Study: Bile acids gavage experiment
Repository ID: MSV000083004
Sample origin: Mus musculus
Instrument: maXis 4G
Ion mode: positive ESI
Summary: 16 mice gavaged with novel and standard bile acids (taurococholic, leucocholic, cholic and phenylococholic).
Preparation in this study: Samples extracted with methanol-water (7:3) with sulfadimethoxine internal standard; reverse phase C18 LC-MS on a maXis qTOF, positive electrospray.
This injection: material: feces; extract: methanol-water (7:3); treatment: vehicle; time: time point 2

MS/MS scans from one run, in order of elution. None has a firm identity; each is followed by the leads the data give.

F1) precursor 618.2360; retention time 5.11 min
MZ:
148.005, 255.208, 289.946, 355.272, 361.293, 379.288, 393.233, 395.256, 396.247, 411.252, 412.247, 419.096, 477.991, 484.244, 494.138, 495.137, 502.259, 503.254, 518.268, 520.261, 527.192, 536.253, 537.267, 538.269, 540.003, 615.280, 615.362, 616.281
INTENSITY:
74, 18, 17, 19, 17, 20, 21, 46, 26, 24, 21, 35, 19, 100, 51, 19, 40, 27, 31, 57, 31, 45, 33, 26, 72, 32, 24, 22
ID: Tentatively 3-Sulfocholyltaurine, CC(CCC(=O)NCCS(=O)(=O)O)C1CCC2C3C(O)CC4CC(OS(=O)(=O)O)CCC4(C)C3CC(O)C12C or a related isomer (C26H45NO10S2, [M+Na]+). Class: Steroids and steroid derivatives. This scan alone may not settle the call. Estimated probability 0.50.
Candidates for C26H45NO10S2 [M+Na]+, with the chance of each: 3-Sulfocholyltaurine, CC(CCC(=O)NCCS(=O)(=O)O)C1CCC2C3C(O)CC4CC(OS(=O)(=O)O)CCC4(C)C3CC(O)C12C (0.20) | CC(CCC(=O)NCCS(=O)(=O)O)C1CCC2C3C(OS(=O)(=O)O)CC4CC(O)CCC4(C)C3CC(O)C12C (0.06) | CC(CCC(=O)NCCS(=O)(=O)O)C1CCC2C3C(O)CC4CC(O)CCC4(C)C3CC(OS(=O)(=O)O)C12C (in silico) (0.03) | none of these (0.71)
Peaks: m/z 148.005 C2H7NNaO3S+ | m/z 379.288 C20H43O4S+ | m/z 419.096 C15H24NaO10S+ | m/z 484.244 C21H42NO7S2+ | m/z 520.261 C24H42NO9S+ (loss of C2H3NaOS) | m/z 527.192 C23H36NaO10S+ (loss of C3H9NS) | m/z 537.267 C26H42NaO10+ (loss of H3NS2)

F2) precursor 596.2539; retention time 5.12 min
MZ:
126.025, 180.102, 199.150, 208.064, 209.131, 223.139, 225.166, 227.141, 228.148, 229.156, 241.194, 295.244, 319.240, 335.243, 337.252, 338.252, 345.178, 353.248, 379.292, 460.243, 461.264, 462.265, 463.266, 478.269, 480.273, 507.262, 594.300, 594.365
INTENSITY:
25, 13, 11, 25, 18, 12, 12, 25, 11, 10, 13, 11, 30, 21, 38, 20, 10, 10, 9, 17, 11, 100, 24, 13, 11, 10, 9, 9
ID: Tentatively 3-Sulfocholyltaurine, CC(CCC(=O)NCCS(=O)(=O)O)C1CCC2C3C(O)CC4CC(OS(=O)(=O)O)CCC4(C)C3CC(O)C12C or a related isomer (C26H45NO10S2, [M+H]+). Estimated probability 0.51.
Candidates for C26H45NO10S2 [M+H]+, with the chance of each: 3-Sulfocholyltaurine, CC(CCC(=O)NCCS(=O)(=O)O)C1CCC2C3C(O)CC4CC(OS(=O)(=O)O)CCC4(C)C3CC(O)C12C (0.33) | CC(CCC(=O)NCCS(=O)(=O)O)C1CCC2C3C(OS(=O)(=O)O)CC4CC(O)CCC4(C)C3CC(O)C12C (0.09) | CC(CCC(=O)NCCS(=O)(=O)O)C1CCC2C3C(O)CC4CC(O)CCC4(C)C3CC(OS(=O)(=O)O)C12C (in silico) (0.04) | none of these (0.54)
Peaks: m/z 180.102 C10H14NO2+ | m/z 199.150 C15H19+ | m/z 208.064 C7H14NO4S+ | m/z 223.139 C13H21NS+• | m/z 225.166 C17H21+ | m/z 241.194 C18H25+ | m/z 337.252 C24H33O+ | m/z 353.248 C24H33O2+ | m/z 460.243 C19H42NO7S2+ | m/z 507.262 C24H43O9S+ (loss of C2H3NOS)

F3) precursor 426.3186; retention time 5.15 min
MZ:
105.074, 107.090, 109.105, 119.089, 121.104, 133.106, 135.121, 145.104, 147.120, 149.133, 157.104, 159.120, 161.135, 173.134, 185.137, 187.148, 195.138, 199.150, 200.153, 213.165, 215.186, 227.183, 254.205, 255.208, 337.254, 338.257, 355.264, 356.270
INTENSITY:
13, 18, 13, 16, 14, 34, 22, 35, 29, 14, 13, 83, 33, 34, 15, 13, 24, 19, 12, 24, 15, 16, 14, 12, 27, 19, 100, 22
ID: Ion formula C24H44NO5+; adduct and structure open. This scan alone may not settle the call. Some main peaks are unassigned, so the spectrum may be mixed.

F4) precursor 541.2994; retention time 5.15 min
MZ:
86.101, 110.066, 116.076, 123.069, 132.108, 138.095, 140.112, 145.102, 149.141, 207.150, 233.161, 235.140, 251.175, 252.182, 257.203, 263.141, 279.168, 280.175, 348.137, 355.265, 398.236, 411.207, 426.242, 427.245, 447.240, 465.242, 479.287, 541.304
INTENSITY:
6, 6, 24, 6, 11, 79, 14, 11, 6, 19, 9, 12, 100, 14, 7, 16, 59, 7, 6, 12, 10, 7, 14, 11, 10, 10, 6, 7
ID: Ion formula probably C29H41N4O6+. This scan alone may not settle the call. Estimated probability 0.73.
Peaks: m/z 145.102 C11H13+ | m/z 207.150 C12H19N2O+ | m/z 233.161 C9H21N4O3+ | m/z 235.140 C8H19N4O4+ | m/z 251.175 C14H23N2O2+ | m/z 252.182 C11H26NO5+ | m/z 257.203 C17H25N2+ | m/z 263.141 C14H19N2O3+ | m/z 280.175 C12H26NO6+ | m/z 355.265 C24H35O2+ | m/z 411.207 C27H27N2O2+ | m/z 427.245 C24H33N3O4+• | m/z 447.240 C26H31N4O3+ (loss of C3H10O3) | m/z 465.242 C27H33N2O5+ (loss of C2H8N2O) | m/z 541.304 C29H41N4O6+ precursor

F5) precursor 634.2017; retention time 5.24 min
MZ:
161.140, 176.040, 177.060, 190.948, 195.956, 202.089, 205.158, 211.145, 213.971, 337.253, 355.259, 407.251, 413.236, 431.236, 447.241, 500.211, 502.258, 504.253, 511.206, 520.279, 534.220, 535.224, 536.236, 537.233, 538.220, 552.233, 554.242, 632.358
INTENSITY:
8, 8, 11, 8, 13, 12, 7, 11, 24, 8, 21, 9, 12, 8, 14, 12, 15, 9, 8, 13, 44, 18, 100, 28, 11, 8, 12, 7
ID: Neutral losses: HPO3 to 554.242. By mass alone: 161.140 C6H17N4O+.

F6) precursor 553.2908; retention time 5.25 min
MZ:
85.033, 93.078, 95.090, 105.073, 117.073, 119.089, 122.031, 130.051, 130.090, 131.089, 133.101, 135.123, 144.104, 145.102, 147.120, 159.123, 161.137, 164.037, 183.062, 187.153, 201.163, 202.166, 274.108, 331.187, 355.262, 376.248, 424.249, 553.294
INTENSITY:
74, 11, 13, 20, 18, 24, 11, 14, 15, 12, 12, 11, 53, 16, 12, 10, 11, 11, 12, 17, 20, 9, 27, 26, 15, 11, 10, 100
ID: Neutral losses: C5H7NO3 to 424.249. By mass alone: 145.102 C11H13+, 133.101 C10H13+.

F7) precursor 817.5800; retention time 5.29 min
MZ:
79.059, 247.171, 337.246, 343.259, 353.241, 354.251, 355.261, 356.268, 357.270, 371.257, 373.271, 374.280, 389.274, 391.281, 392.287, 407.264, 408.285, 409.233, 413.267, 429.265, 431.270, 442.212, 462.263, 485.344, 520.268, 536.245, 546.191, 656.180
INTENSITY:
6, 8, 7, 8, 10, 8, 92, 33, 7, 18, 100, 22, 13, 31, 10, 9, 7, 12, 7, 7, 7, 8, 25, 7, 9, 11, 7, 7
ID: Ion formula C48H81O10+; adduct and structure open. This scan alone may not settle the call.

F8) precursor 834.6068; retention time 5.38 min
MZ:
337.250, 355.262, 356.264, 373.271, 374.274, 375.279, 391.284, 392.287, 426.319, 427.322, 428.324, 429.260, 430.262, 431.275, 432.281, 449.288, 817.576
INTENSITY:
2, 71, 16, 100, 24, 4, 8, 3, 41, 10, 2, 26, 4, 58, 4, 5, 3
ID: Ion formula C48H84NO10+; adduct and structure open. Estimated probability 0.97.
Peaks: m/z 355.262 C24H35O2+ | m/z 391.284 C24H39O4+ | m/z 429.260 C33H33+ | m/z 431.275 C33H35+ | m/z 449.288 C26H41O6+

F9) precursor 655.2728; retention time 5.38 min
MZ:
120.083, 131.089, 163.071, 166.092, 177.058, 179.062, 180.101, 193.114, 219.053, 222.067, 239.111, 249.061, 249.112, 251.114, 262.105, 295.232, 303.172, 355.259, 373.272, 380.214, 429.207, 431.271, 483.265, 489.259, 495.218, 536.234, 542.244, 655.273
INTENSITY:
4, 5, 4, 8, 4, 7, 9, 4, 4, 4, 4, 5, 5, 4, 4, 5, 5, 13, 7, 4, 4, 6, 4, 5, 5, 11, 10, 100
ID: Ion formula probably C36H39N4O8+. This scan alone may not settle the call. Estimated probability 0.76.
Peaks: m/z 163.071 C5H11N2O4+ | m/z 177.058 C13H7N+• | m/z 179.062 C12H7N2+ | m/z 180.101 C10H14NO2+ | m/z 222.067 C13H8N3O+ | m/z 303.172 C17H23N2O3+ | m/z 380.214 C26H26N3+ | m/z 483.265 C31H35N2O3+ | m/z 536.234 C33H32N2O5+• | m/z 542.244 C35H32N3O3+ | m/z 655.273 C36H39N4O8+ precursor

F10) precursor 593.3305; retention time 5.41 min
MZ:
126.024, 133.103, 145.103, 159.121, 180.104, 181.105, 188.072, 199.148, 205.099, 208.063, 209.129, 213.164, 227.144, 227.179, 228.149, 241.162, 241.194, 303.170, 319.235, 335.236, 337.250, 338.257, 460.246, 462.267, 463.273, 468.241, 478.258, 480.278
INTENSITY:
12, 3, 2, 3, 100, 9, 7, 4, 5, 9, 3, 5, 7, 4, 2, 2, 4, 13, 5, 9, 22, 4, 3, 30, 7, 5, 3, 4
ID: Ion formula probably C33H45N4O6+. This scan alone may not settle the call.

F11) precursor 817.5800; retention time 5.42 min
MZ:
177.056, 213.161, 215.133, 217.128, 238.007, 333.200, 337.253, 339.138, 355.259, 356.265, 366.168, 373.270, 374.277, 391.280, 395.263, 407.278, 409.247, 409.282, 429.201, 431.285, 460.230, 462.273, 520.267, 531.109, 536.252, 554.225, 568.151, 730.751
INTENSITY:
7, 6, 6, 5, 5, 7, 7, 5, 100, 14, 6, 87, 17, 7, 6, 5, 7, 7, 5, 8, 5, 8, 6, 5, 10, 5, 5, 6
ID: Ion formula C48H81O10+; adduct and structure open. Some main peaks are unassigned, so the spectrum may be mixed.

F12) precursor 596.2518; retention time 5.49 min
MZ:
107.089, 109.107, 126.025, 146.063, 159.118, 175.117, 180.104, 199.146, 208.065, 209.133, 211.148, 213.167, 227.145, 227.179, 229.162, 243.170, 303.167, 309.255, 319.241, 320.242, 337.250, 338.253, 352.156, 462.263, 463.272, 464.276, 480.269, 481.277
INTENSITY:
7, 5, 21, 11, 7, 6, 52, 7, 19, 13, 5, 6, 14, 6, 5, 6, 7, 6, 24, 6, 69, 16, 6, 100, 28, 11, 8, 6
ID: Tentatively 3-Sulfocholyltaurine, CC(CCC(=O)NCCS(=O)(=O)O)C1CCC2C3C(O)CC4CC(OS(=O)(=O)O)CCC4(C)C3CC(O)C12C or a related isomer (C26H45NO10S2, [M+H]+). Estimated probability 0.52.
Candidates for C26H45NO10S2 [M+H]+, with the chance of each: 3-Sulfocholyltaurine, CC(CCC(=O)NCCS(=O)(=O)O)C1CCC2C3C(O)CC4CC(OS(=O)(=O)O)CCC4(C)C3CC(O)C12C (0.40) | CC(CCC(=O)NCCS(=O)(=O)O)C1CCC2C3C(OS(=O)(=O)O)CC4CC(O)CCC4(C)C3CC(O)C12C (0.13) | CC(CCC(=O)NCCS(=O)(=O)O)C1CCC2C3C(OS(=O)(=O)O)C(O)C4CC(O)CCC4(C)C3CCC12C (0.06) | none of these (0.41)
Peaks: m/z 146.063 C6H12NOS+ | m/z 208.065 C7H14NO4S+ | m/z 209.133 C16H17+ | m/z 211.148 C16H19+ | m/z 213.167 C13H25S+ | m/z 227.145 C16H19O+ | m/z 227.179 C17H23+ | m/z 229.162 C13H25OS+ | m/z 319.241 C24H31+ | m/z 463.272 C23H43O7S+ | m/z 481.277 C26H41O8+

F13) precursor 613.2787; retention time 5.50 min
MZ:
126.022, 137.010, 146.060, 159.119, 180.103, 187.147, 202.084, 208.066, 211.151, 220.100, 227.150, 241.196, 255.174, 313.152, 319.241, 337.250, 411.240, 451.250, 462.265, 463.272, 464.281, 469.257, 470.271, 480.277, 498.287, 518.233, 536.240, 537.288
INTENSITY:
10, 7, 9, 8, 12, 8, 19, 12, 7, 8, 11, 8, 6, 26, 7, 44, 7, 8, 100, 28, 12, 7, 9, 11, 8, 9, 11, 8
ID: Ion formula probably C26H49N2O10S2+. Estimated probability 0.58.
Candidates for C26H45NO10S2 [M+NH4]+, with the chance of each: 3-Sulfocholyltaurine, CC(CCC(=O)NCCS(=O)(=O)O)C1CCC2C3C(O)CC4CC(OS(=O)(=O)O)CCC4(C)C3CC(O)C12C (0.14) | CC(CCC(=O)NCCS(=O)(=O)O)C1CCC2C3C(OS(=O)(=O)O)CC4CC(O)CCC4(C)C3CC(O)C12C (0.08) | CC(CCC(=O)NCCS(=O)(=O)O)C1CCC2C3C(OS(=O)(=O)O)C(O)C4CC(O)CCC4(C)C3CCC12C (0.06) | none of these (0.72)
Peaks: m/z 126.022 C2H8NO3S+ | m/z 137.010 C4H9OS2+ | m/z 146.060 C9H8NO+ | m/z 159.119 C9H19S+ | m/z 180.103 C10H14NO2+ | m/z 187.147 C14H19+ | m/z 208.066 C10H12N2OS+• | m/z 211.151 C13H23S+ | m/z 220.100 C9H18NO3S+ | m/z 241.196 C18H25+ | m/z 255.174 C18H23O+ | m/z 463.272 C23H43O7S+ | m/z 537.288 C24H45N2O9S+ (loss of C2H4OS)

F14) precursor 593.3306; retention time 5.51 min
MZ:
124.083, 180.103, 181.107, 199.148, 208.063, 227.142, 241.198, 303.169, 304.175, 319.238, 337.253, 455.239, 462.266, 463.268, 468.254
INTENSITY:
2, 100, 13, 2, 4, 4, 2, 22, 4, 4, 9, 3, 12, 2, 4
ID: Likely formula C33H44N4O6 ([M+H]+, ion C33H45N4O6+). This scan alone may not settle the call. Estimated probability 0.78.
Candidates for C33H44N4O6 [M+H]+, with the chance of each: Urobilinogen, CCC1=C(C)C(Cc2[nH]c(Cc3[nH]c(CC4NC(=O)C(C)=C4CC)c(C)c3CCC(=O)O)c(CCC(=O)O)c2C)NC1=O (0.34) | CCC1=C(C)C(Cc2[nH]c(Cc3[nH]c(CC4NC(=O)C(CC)=C4C)c(C)c3CCC(=O)O)c(CCC(=O)O)c2C)NC1=O (0.03) | none of these (0.63)
Peaks: m/z 180.103 C10H14NO2+ | m/z 303.169 C17H23N2O3+ | m/z 319.238 C19H31N2O2+ | m/z 337.253 C24H33O+ | m/z 462.266 C29H36NO4+

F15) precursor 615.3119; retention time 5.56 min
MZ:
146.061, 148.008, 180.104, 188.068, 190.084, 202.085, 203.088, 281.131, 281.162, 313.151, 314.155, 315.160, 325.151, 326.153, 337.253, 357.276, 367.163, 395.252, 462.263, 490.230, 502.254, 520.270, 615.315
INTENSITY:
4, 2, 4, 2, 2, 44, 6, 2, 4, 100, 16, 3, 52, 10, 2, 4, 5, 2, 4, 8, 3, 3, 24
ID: [M+Na]+ of C33H44N4O6, probably Urobilinogen, CCC1=C(C)C(Cc2[nH]c(Cc3[nH]c(CC4NC(=O)C(C)=C4CC)c(C)c3CCC(=O)O)c(CCC(=O)O)c2C)NC1=O. Estimated probability 0.71.
Candidates for C33H44N4O6 [M+Na]+, with the chance of each: Urobilinogen, CCC1=C(C)C(Cc2[nH]c(Cc3[nH]c(CC4NC(=O)C(C)=C4CC)c(C)c3CCC(=O)O)c(CCC(=O)O)c2C)NC1=O (0.71) | CCC1=C(C)C(Cc2[nH]c(Cc3[nH]c(CC4NC(=O)C(CC)=C4C)c(C)c3CCC(=O)O)c(CCC(=O)O)c2C)NC1=O (0.08) | none of these (0.21)
Peaks: m/z 202.085 C10H13NNaO2+ | m/z 490.230 C26H33N3NaO5+ | m/z 615.315 C33H44N4NaO6+ precursor
